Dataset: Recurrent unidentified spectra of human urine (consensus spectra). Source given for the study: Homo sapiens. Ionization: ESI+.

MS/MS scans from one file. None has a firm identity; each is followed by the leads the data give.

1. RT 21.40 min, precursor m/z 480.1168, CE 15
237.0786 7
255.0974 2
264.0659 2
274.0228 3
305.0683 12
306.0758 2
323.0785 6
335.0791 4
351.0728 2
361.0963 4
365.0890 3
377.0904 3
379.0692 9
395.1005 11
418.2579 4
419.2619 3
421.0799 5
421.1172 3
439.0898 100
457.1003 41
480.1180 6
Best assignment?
Probably not a sample metabolite as such: iron adduct ion, FeC17H30NO11+. This scan alone may not settle the call. Estimated probability 0.77.

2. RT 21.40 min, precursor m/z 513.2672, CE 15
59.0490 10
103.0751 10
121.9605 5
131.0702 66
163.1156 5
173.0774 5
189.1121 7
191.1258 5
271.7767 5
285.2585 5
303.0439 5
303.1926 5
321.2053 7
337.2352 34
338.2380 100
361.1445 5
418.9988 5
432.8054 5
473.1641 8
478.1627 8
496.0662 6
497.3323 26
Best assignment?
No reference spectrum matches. No confident formula. Losses from the precursor: C6H8O6 to 337.2352. By mass alone: 131.0702 C6H11O3+, 103.0751 C5H11O2+, 59.0490 C3H7O+.

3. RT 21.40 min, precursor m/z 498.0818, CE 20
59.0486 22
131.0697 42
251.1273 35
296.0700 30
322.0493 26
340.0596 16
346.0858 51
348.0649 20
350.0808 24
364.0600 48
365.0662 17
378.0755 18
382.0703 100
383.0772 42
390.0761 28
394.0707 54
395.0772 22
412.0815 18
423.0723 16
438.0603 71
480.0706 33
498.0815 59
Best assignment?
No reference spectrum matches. Candidate ion formulas, none certain: C19H20N3O11S+, score 0.23. Losses from the precursor: H2O to 480.0706, C2H4O2 to 438.0603, C3H2O3 to 412.0815, C6H8O6 to 322.0493.

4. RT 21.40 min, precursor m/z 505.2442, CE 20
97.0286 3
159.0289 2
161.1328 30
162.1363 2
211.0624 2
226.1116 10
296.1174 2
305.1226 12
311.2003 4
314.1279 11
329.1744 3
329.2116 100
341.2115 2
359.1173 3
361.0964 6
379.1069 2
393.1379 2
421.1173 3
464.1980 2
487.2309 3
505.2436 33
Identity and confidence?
Likely formula C27H36O9 ([M+H]+, ion C27H37O9+). Estimated probability 0.72.
Fragment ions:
- 161.1328 = C12H17+
- 329.2116 = C21H29O3+
- 505.2436 = precursor

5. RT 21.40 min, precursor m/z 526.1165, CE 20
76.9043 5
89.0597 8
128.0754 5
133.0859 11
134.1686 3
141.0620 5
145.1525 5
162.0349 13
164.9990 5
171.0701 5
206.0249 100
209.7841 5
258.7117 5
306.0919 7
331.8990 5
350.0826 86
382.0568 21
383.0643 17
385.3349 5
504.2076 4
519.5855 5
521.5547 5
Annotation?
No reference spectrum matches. No confident formula. By mass alone: 133.0859 C6H13O3+, 89.0597 C4H9O2+.

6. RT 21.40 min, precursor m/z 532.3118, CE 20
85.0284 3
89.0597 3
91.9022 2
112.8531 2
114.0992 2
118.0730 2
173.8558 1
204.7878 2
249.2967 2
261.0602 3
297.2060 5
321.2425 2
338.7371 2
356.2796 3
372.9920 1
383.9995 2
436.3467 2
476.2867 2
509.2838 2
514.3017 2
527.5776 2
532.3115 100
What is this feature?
Ion formula probably C26H46NO10+. This scan alone may not settle the call. Estimated probability 0.72.
Fragment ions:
- 85.0284 = C4H5O2+
- 89.0597 = C4H9O2+
- 261.0602 = C10H13O8+
- 297.2060 = C17H29O4+
- 321.2425 = C20H33O3+
- 356.2796 = C20H38NO4+
- 476.2867 = C23H42NO9+ (loss of C3H4O)
- 514.3017 = C26H44NO9+ (loss of H2O)
- 532.3115 = precursor

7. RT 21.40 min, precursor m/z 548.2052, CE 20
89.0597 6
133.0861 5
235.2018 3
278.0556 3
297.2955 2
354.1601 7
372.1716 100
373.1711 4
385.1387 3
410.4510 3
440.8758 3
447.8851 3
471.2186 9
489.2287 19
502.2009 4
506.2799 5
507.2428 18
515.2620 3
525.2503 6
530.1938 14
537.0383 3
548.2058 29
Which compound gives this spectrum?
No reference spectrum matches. No confident formula. Losses from the precursor: H2O to 530.1938. By mass alone: 89.0597 C4H9O2+.

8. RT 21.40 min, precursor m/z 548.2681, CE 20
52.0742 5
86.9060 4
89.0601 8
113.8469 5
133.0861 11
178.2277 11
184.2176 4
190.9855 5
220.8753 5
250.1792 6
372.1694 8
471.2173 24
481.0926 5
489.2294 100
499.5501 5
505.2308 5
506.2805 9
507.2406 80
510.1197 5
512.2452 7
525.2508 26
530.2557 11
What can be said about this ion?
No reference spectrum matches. No confident formula. By mass alone: 133.0861 C6H13O3+, 89.0601 C4H9O2+.
